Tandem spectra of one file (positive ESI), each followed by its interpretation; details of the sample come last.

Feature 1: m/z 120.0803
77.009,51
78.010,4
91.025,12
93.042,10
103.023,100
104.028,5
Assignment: Tentative composition C8H10N+. Some main peaks are unassigned, so the spectrum may be mixed. Retention 1.3 min.

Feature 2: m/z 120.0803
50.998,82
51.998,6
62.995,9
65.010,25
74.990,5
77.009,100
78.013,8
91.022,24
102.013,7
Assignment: Tentative composition C8H10N+. A better scan would help confirm this. Some main peaks are unassigned, so the spectrum may be mixed. Retention 1.3 min.

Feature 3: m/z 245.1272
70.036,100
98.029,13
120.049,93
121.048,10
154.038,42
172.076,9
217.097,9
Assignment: Tentative composition C14H17N2O2+. A better scan would help confirm this. Some main peaks are unassigned, so the spectrum may be mixed. Retention 1.3 min.

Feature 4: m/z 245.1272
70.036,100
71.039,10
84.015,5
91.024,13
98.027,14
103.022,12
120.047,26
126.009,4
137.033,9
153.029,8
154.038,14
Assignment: Tentative composition C14H17N2O2+. A better scan would help confirm this. Some main peaks are unassigned, so the spectrum may be mixed. Retention 1.3 min.

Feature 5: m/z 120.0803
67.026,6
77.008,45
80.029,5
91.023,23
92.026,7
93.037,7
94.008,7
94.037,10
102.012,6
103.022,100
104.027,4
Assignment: Tentative composition C8H10N+. Some main peaks are unassigned, so the spectrum may be mixed. Retention 1.3 min.

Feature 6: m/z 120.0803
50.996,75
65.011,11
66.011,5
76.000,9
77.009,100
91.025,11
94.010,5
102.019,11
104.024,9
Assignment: Tentative composition C8H10N+. A better scan would help confirm this. Some main peaks are unassigned, so the spectrum may be mixed. Retention 1.3 min.

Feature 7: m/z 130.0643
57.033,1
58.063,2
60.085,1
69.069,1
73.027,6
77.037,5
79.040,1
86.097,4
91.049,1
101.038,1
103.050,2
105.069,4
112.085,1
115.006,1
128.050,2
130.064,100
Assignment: Composition C9H8N+; not identified further. A better scan would help confirm this. Retention 1.3 min.

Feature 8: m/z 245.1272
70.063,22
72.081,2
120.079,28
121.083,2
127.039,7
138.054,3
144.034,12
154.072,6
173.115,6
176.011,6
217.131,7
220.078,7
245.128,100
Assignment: Composition C14H17N2O2+; not identified further. Retention 1.3 min.

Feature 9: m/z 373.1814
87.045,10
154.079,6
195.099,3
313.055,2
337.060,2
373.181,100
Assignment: Fragments with one fitting formula: 87.045 C4H7O2+. Ranked ion formulas (unconfirmed): C22H29O3S+ (73% of fragment height). Retention 1.3 min.

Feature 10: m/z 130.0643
55.934,16
56.962,6
58.066,55
59.071,35
60.082,26
73.029,46
73.046,9
77.037,100 C6H5+
79.054,11
90.903,5
91.051,12
92.057,5
102.047,35
103.055,65 C8H7+
105.068,10
117.056,10
130.066,85
Assignment: Ion C9H8N+, likely [M+H]+ of C9H7N; structure open. Retention 1.3 min.
Structure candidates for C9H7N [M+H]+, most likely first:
- Isoquinoline, c1ccc2cnccc2c1: 36%
- Quinoline, c1ccc2ncccc2c1: 8%
- something else: 56%

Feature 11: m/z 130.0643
50.015,7
51.023,74 C4H3+
53.939,6
56.966,13
58.066,100
68.962,9
77.038,53 C6H5+
79.054,13
89.041,9
91.053,14 C7H7+
103.055,43 C8H7+
115.051,17
Assignment: Composition C9H8N+; not identified further. Retention 1.3 min.

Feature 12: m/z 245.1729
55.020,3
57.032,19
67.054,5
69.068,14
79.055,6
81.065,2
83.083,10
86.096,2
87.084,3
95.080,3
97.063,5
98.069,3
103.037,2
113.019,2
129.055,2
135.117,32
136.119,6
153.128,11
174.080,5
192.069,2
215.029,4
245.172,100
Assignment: Ion C13H25O4+, likely [M+H]+ of C13H24O4; structure open. Retention 1.4 min.

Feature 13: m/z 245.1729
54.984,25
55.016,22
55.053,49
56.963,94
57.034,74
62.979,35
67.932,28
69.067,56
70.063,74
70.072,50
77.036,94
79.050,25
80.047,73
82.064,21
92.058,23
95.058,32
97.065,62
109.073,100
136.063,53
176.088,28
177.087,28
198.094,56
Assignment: Fragments with one fitting formula: 70.063 C4H8N+, 57.034 C3H5O+, 55.053 C4H7+, 55.016 C3H3O+. Possible markers: 70.063 (proline immonium). Retention 1.4 min.

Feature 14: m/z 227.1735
54.985,19
55.053,13 C4H7+
56.052,11
57.044,20 C2H5N2+
67.055,25 C5H7+
69.070,100 C5H9+
71.088,13
72.044,31 C3H6NO+
73.039,25 C2H5N2O+
81.069,29 C6H9+
85.037,17
85.099,19
86.062,15
86.096,60 C5H12N+
87.060,33
91.055,36 C7H7+
110.098,19
129.077,12
143.060,23
144.086,25
152.141,18 C10H18N+
153.911,18
Assignment: Tentative composition C12H23N2O2+. Retention 1.4 min.
Structure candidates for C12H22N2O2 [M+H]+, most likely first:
- Cyclo-(Leu-Ile), CCC(C)C1N=C(O)C(CC(C)C)N=C1O: 9%
- 1,8-diazacyclotetradeca-7,14-diene-7,14-diol, OC1=NCCCCCC(O)=NCCCCC1: 9%
- something else: 82%

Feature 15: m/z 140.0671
52.948,11
55.053,19 C4H7+
56.014,100 C2H2NO+
65.037,16
69.951,5
71.057,14
78.041,6
109.074,12
115.054,27
116.058,12
117.057,8
127.054,27
Assignment: Composition C5H11NNaO2+; not identified further. A better scan would help confirm this. Retention 1.4 min.
Structure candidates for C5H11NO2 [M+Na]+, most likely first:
- VALINE, CC(C)C(N)C(=O)O: 13%
- Norvaline, CCCC(N)C(=O)O: 3%
- something else: 84%

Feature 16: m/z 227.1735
51.939,2
69.037,8
81.073,18
86.057,6
86.096,46 C5H12N+
112.987,9
120.092,10
127.108,2
137.098,13
155.114,7
155.159,8
172.957,3
181.087,3
182.153,19 C11H20NO+
183.155,15
191.069,7
192.137,5 C12H18NO+
199.178,18 C11H23N2O+
209.085,3
227.175,100 C12H23N2O2+ precursor
Assignment: Ion C12H23N2O2+, likely [M+H]+ of C12H22N2O2; structure open. Likely class: Carboxylic acids and derivatives. A better scan would help confirm this. Retention 1.5 min.
Structure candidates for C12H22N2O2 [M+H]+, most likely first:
- Cyclo(L-leucyl-leucyl), CC(C)CC1NC(=O)C(CC(C)C)NC1=O: 46%
- Cyclo-(Leu-Ile), CCC(C)C1N=C(O)C(CC(C)C)N=C1O: 4%
- something else: 50%

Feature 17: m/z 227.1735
57.035,8 C3H5O+
69.069,9 C5H9+
71.083,14
72.043,14 C3H6NO+
85.052,19
86.096,100 C5H12N+
87.098,17
95.045,12
109.099,21 C8H13+
111.081,17 C7H11O+
114.092,42 C6H12NO+
119.050,11 C8H7O+
135.089,12
154.163,7
155.103,15
155.159,13
168.085,9
182.088,11
183.152,17
201.105,19
211.082,9
211.105,15
Assignment: Ion C12H23N2O2+, likely [M+H]+ of C12H22N2O2; structure open. Likely class: Carboxylic acids and derivatives. A better scan would help confirm this. Retention 1.5 min.
Structure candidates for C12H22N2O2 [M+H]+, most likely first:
- Cyclo(L-leucyl-leucyl), CC(C)CC1NC(=O)C(CC(C)C)NC1=O: 46%
- Cyclo-(Leu-Ile), CCC(C)C1N=C(O)C(CC(C)C)N=C1O: 4%
- something else: 50%

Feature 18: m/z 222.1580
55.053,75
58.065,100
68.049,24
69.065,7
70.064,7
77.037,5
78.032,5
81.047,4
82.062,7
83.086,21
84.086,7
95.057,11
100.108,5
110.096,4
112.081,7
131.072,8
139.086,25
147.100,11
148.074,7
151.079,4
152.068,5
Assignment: Fragments with one fitting formula: 83.086 C6H11+, 70.064 C4H8N+, 68.049 C4H6N+, 58.065 C3H8N+, 55.053 C4H7+. Ranked ion formulas (unconfirmed): C12H20N3O+ (60% of fragment height). Retention 1.5 min.

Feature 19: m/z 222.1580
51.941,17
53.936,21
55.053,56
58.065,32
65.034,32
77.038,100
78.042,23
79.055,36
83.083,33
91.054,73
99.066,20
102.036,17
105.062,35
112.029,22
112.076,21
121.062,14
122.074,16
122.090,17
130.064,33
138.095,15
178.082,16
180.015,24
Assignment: Fragments with one fitting formula: 91.054 C7H7+, 58.065 C3H8N+, 55.053 C4H7+. Possible markers: 91.054 (benzyl or tropylium). Retention 1.5 min.

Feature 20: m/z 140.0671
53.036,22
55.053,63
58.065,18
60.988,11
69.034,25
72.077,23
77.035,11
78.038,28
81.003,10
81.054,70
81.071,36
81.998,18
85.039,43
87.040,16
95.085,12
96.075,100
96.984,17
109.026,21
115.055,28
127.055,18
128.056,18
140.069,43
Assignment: Composition C5H11NNaO2+; not identified further. A better scan would help confirm this. Retention 1.5 min.

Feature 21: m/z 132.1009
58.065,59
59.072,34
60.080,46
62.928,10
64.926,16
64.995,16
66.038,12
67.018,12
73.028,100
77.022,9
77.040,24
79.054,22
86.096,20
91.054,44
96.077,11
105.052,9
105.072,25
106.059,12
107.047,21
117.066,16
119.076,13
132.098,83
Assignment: Neutral losses: CH2O2 to 86.096, C3H9N to 73.028. Fragments with one fitting formula: 86.096 C5H12N+, 73.028 C3H5O2+, 60.080 C3H10N+, 58.065 C3H8N+. Possible markers: 86.096 (leucine or isoleucine immonium). Ranked ion formulas (unconfirmed): C6H14NO2+ (45% of fragment height). Retention 1.6 min.

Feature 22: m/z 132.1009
50.013,6
51.021,34 C4H3+
55.019,7 C3H3O+
56.048,9 C3H6N+
58.065,100 C3H8N+
59.073,11
60.000,5
64.923,6
65.039,14 C5H5+
67.052,4
77.039,16
89.037,13
91.052,16
104.049,5
Assignment: Ion C6H14NO2+, likely [M+H]+ of C6H13NO2; structure open. Retention 1.6 min.
Structure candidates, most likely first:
- Alanine betaine, CC(C(=O)[O-])[N+](C)(C)C as [M+H]+: 28%
- (2-methoxy-2-oxoethyl)-trimethylazanium, COC(=O)C[N+](C)(C)C as [M]+: 7%
- Beta-alanine betaine, C[N+](C)(C)CCC(=O)[O-] as [M+H]+: 4%
- (3-hydroxy-2-oxopropyl)-trimethylazanium, C[N+](C)(C)CC(=O)CO as [M]+: 4%
- something else: 57%

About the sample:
Acquired on: Agilent QTOF
Preparation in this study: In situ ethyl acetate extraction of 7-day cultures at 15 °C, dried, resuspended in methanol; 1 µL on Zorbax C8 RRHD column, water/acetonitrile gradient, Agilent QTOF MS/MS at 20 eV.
Medium: CGA
Run type: medium control
Study: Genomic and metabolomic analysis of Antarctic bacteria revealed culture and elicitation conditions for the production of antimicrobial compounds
Tags: Metabolome, Antarctic, Bacteria
